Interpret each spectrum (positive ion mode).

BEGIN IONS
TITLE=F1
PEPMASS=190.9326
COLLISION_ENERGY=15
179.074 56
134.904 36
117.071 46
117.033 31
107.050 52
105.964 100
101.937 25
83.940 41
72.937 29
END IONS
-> Unknown. RT = 4.2 min

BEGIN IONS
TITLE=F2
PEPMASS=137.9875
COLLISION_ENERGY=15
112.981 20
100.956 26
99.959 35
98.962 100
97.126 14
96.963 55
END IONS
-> Likely inorganic or metal-containing ion. This scan alone may not settle the call. Estimated probability 0.78. RT = 3.8 min

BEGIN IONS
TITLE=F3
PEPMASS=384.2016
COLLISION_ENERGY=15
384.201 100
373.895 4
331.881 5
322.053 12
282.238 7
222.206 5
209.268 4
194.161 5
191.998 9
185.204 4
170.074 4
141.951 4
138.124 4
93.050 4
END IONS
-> Likely multiply charged ion. This ion alone may not settle the call. Estimated probability 0.90. RT = 4.1 min

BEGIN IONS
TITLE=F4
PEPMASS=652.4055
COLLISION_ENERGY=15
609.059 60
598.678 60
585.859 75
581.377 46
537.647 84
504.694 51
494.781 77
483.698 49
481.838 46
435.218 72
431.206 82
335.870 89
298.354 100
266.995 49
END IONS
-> Best ion formula, uncertain: C28H62NO15+. This scan alone may not settle the call. Some main peaks are unassigned, so the spectrum may be mixed. RT = 3.6 min

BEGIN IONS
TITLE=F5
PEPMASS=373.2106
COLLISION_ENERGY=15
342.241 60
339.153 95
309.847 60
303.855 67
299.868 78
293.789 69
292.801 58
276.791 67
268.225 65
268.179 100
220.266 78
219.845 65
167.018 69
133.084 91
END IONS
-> Likely multiply charged ion. This ion alone may not settle the call. Estimated probability 0.90. RT = 4.1 min

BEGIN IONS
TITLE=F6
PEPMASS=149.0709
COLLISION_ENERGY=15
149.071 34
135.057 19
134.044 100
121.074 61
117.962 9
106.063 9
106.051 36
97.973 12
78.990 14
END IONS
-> Best ion formula, uncertain: C8H9N2O+. This scan alone may not settle the call. Some main peaks are unassigned, so the spectrum may be mixed. RT = 3.6 min

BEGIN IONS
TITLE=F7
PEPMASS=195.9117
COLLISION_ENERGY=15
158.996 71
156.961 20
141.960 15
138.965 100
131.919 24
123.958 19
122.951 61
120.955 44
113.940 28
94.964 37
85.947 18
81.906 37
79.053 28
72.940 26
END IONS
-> Likely inorganic or metal-containing ion. This scan alone may not settle the call. Estimated probability 0.78. RT = 4.1 min

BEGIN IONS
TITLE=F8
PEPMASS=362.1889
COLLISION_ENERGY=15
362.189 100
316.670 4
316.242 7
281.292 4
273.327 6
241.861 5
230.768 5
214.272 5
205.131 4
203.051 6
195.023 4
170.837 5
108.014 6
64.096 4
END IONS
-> Likely multiply charged ion. This ion alone may not settle the call. Estimated probability 0.90. RT = 3.7 min

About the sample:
Mass spectrometer: Waters SYNAPT G2-S
